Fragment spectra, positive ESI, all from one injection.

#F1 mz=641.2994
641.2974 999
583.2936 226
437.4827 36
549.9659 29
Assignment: Likely formula C26H50O16 ([M+Na]+, ion C26H50NaO16+). This ion alone may not settle the call. Confidence 0.84. Elutes at 203 s.
Peak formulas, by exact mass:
- m/z 583.2936 C24H48NaO14+
- m/z 641.2974 precursor

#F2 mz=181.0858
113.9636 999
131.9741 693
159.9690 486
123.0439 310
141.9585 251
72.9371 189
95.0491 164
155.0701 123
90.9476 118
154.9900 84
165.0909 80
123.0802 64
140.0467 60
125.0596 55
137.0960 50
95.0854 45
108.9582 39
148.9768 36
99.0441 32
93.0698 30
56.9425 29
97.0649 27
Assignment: The ion is C10H13O3+. Some main peaks are unassigned, so the spectrum may be mixed. Elutes at 169 s.

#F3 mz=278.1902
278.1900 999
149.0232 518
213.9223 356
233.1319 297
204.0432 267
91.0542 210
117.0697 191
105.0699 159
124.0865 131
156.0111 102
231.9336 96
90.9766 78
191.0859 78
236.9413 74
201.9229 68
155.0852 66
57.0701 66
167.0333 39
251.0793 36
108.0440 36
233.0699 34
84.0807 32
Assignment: The ion is C20H24N+. Elutes at 34 s.

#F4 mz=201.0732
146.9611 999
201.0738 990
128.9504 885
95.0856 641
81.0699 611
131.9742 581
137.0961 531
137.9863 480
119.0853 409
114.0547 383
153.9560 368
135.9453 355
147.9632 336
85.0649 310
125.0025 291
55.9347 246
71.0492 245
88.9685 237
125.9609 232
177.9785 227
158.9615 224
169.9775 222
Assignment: Fragments with one fitting formula: 85.0649 C5H9O+, 71.0492 C4H7O+. Formula: undetermined. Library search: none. Elutes at 285 s.

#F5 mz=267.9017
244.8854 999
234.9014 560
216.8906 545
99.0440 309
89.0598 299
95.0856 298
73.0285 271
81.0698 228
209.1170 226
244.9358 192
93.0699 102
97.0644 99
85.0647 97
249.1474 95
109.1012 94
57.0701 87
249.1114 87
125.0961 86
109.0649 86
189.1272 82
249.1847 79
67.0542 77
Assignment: Likely inorganic or metal-containing ion. A better scan would help confirm this. Confidence 0.78. Elutes at 137 s.

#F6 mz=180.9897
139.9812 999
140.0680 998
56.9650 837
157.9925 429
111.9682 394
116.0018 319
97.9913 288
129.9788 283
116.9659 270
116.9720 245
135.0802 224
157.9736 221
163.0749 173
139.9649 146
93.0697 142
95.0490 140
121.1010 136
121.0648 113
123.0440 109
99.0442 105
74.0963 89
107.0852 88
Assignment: Formula: undetermined. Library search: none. Elutes at 160 s.

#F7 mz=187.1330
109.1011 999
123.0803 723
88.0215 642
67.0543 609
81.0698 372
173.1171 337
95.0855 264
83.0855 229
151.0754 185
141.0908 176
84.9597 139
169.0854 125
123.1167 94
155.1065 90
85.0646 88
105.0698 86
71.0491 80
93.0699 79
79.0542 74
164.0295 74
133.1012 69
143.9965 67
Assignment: Losses from the precursor: C2H6O to 141.0908. Fragments with one fitting formula: 173.1171 C9H17O3+, 155.1065 C9H15O2+, 141.0908 C8H13O2+, 123.1167 C9H15+, 109.1011 C8H13+, 95.0855 C7H11+, 85.0646 C5H9O+, 83.0855 C6H11+, 81.0698 C6H9+, 71.0491 C4H7O+, 67.0543 C5H7+. Formula: undetermined. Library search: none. Elutes at 286 s.

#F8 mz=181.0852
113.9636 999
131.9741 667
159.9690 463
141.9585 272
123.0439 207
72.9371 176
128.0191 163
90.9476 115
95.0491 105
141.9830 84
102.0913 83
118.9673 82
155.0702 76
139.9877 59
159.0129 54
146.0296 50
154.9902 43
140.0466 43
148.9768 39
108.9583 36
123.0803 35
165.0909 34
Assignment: Likely inorganic or metal-containing ion. Confidence 0.80. Elutes at 17 s.

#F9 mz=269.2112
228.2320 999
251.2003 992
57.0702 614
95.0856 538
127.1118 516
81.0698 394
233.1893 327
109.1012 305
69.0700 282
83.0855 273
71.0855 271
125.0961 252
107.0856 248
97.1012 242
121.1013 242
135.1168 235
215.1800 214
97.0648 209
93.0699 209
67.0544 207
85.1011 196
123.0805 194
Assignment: Tentative composition C16H29O3+. Confidence 0.75. Elutes at 328 s.
Peak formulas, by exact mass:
- m/z 57.0702 C4H9+
- m/z 67.0544 C5H7+
- m/z 69.0700 C5H9+
- m/z 71.0855 C5H11+
- m/z 81.0698 C6H9+
- m/z 83.0855 C6H11+
- m/z 85.1011 C6H13+
- m/z 93.0699 C7H9+
- m/z 95.0856 C7H11+
- m/z 97.0648 C6H9O+
- m/z 97.1012 C7H13+
- m/z 107.0856 C8H11+
- m/z 109.1012 C8H13+
- m/z 121.1013 C9H13+
- m/z 123.0805 C8H11O+
- m/z 125.0961 C8H13O+
- m/z 127.1118 C8H15O+
- m/z 135.1168 C10H15+
- m/z 215.1800 C16H23+
- m/z 233.1893 C16H25O+
- m/z 251.2003 C16H27O2+

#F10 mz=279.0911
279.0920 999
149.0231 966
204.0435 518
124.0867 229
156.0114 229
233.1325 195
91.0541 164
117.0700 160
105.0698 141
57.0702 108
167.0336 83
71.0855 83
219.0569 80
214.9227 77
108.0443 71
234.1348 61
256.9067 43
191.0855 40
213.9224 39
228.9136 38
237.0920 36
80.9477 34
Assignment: Fragments with one fitting formula: 124.0867 C6H10N3+, 117.0700 C9H9+, 108.0443 C6H6NO+, 105.0698 C8H9+, 91.0541 C7H7+, 71.0855 C5H11+, 57.0702 C4H9+. Formula: undetermined. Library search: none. Elutes at 62 s.

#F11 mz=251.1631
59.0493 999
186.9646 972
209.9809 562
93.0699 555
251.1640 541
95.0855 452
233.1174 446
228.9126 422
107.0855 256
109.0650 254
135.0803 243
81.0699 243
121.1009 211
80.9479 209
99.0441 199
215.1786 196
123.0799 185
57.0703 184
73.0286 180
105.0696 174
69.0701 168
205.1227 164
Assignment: Tentative composition C15H23O3+. A better scan would help confirm this. Confidence 0.60. Elutes at 178 s.
Peak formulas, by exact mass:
- m/z 57.0703 C4H9+
- m/z 59.0493 C3H7O+
- m/z 69.0701 C5H9+
- m/z 73.0286 C3H5O2+
- m/z 81.0699 C6H9+
- m/z 93.0699 C7H9+
- m/z 95.0855 C7H11+
- m/z 99.0441 C5H7O2+
- m/z 105.0696 C8H9+
- m/z 107.0855 C8H11+
- m/z 109.0650 C7H9O+
- m/z 121.1009 C9H13+
- m/z 123.0799 C8H11O+
- m/z 135.0803 C9H11O+
- m/z 205.1227 C13H17O2+
- m/z 251.1640 precursor

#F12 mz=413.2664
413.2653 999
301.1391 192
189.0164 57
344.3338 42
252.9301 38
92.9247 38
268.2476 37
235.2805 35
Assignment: The ion is C24H38NaO4+. A better scan would help confirm this. Elutes at 154 s.

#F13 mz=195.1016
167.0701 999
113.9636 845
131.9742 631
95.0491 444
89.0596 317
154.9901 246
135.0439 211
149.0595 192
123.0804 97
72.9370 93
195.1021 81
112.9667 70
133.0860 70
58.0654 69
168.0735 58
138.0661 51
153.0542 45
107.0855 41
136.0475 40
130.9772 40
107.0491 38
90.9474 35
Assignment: Likely formula C11H14O3 ([M+H]+, ion C11H15O3+). Confidence 0.78. Elutes at 345 s.
Possible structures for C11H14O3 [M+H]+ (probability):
- Ethyl 4-ethoxybenzoate, CCOC(=O)c1ccc(OCC)cc1 (44%)
- something else (56%)
Peak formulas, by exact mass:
- m/z 95.0491 C6H7O+
- m/z 107.0855 C8H11+
- m/z 123.0804 C8H11O+
- m/z 135.0439 C8H7O2+
- m/z 149.0595 C9H9O2+
- m/z 153.0542 C8H9O3+
- m/z 167.0701 C9H11O3+
- m/z 195.1021 precursor

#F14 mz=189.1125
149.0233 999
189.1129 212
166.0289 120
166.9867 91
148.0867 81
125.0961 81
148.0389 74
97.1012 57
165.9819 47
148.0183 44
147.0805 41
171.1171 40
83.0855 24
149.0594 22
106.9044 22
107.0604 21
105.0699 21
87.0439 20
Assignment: Tentative composition C9H17O4+. May be an in-source fragment. Some main peaks are unassigned, so the spectrum may be mixed. Elutes at 397 s.

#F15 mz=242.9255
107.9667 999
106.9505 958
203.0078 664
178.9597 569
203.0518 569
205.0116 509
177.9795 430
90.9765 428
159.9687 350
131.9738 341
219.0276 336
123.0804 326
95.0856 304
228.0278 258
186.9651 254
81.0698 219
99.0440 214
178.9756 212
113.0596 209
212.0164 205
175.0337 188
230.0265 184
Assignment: Formula: undetermined. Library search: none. Elutes at 18 s.

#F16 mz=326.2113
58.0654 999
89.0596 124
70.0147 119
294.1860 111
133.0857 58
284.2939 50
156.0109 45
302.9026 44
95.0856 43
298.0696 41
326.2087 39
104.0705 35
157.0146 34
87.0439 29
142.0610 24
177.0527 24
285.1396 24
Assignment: Tentative composition C21H28NO2+. Confidence 0.68. Elutes at 258 s.
Peak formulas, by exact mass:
- m/z 58.0654 C3H8N+
- m/z 95.0856 C7H11+
- m/z 294.1860 C20H24NO+
- m/z 326.2087 precursor

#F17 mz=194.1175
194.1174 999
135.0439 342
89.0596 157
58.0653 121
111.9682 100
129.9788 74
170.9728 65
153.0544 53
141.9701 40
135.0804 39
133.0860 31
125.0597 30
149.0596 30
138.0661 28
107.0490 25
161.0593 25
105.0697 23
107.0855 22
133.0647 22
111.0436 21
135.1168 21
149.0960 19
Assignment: Likely formula C11H15NO2 ([M+H]+, ion C11H16NO2+). Confidence 0.81. Elutes at 156 s.
Possible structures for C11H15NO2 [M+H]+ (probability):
- 4-[2-(methylamino)propyl]benzoic acid, CNC(C)Cc1ccc(C(=O)O)cc1 (14%)
- something else (86%)
Peak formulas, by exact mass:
- m/z 58.0653 C3H8N+
- m/z 105.0697 C8H9+
- m/z 107.0490 C7H7O+
- m/z 107.0855 C8H11+
- m/z 111.0436 C6H7O2+
- m/z 125.0597 C7H9O2+
- m/z 133.0647 C9H9O+
- m/z 135.0439 C8H7O2+
- m/z 135.0804 C9H11O+
- m/z 135.1168 C10H15+
- m/z 149.0596 C9H9O2+
- m/z 149.0960 C10H13O+
- m/z 194.1174 precursor

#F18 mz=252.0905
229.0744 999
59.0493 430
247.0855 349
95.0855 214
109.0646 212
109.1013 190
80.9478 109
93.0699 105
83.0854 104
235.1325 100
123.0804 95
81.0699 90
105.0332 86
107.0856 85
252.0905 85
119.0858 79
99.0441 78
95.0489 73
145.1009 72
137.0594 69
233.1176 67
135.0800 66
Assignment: Fragments with one fitting formula: 145.1009 C11H13+, 135.0800 C9H11O+, 123.0804 C8H11O+, 119.0858 C9H11+, 109.1013 C8H13+, 109.0646 C7H9O+, 107.0856 C8H11+, 99.0441 C5H7O2+, 95.0855 C7H11+, 95.0489 C6H7O+, 93.0699 C7H9+, 83.0854 C6H11+, 81.0699 C6H9+, 59.0493 C3H7O+. Formula: undetermined. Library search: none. Elutes at 220 s.

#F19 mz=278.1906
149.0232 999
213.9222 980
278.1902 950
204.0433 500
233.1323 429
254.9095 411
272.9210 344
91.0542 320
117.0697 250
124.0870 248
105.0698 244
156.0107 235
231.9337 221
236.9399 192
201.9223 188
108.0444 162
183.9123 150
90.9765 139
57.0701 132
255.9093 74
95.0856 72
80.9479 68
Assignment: The ion is C20H24N+. Some main peaks are unassigned, so the spectrum may be mixed. Elutes at 119 s.

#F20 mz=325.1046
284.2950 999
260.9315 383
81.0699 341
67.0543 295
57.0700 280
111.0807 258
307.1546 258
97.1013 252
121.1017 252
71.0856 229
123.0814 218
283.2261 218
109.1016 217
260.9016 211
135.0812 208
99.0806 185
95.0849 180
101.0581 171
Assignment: Tentative composition C14H22KO6+. This ion alone may not settle the call. Confidence 0.62. Elutes at 319 s.
Peak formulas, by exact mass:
- m/z 57.0700 C4H9+
- m/z 67.0543 C5H7+
- m/z 71.0856 C5H11+
- m/z 81.0699 C6H9+
- m/z 95.0849 C7H11+
- m/z 97.1013 C7H13+
- m/z 99.0806 C6H11O+
- m/z 109.1016 C8H13+
- m/z 111.0807 C7H11O+
- m/z 121.1017 C9H13+
- m/z 135.0812 C9H11O+

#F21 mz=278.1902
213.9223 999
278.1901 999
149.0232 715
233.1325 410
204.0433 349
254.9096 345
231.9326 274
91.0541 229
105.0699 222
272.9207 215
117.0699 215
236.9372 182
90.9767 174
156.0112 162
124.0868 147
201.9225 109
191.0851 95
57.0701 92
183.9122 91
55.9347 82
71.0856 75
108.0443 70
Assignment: The ion is C20H24N+. Some main peaks are unassigned, so the spectrum may be mixed. Elutes at 69 s.

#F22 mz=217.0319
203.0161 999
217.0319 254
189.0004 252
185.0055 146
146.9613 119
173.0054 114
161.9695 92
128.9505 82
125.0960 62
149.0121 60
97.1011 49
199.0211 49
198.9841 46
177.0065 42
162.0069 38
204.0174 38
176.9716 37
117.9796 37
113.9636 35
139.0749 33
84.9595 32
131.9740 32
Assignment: Tentative composition C6H10NaO7+. The call may need more than this one scan. Confidence 0.68. Elutes at 21 s.
Possible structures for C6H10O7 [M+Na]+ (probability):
- 2,3,4,5-tetrahydroxy-6-oxohexanoic acid, O=CC(O)C(O)C(O)C(O)C(=O)O (14%)
- something else (86%)
Peak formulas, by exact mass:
- m/z 173.0054 C4H6NaO6+
- m/z 185.0055 C5H6NaO6+
- m/z 189.0004 C4H6NaO7+
- m/z 199.0211 C6H8NaO6+
- m/z 203.0161 C5H8NaO7+
- m/z 217.0319 precursor

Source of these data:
Acquired on: Q Exactive
Study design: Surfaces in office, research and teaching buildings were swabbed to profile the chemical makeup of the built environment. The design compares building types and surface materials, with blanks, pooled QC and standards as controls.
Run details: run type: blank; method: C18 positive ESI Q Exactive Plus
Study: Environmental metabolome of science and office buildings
Tags: built environment
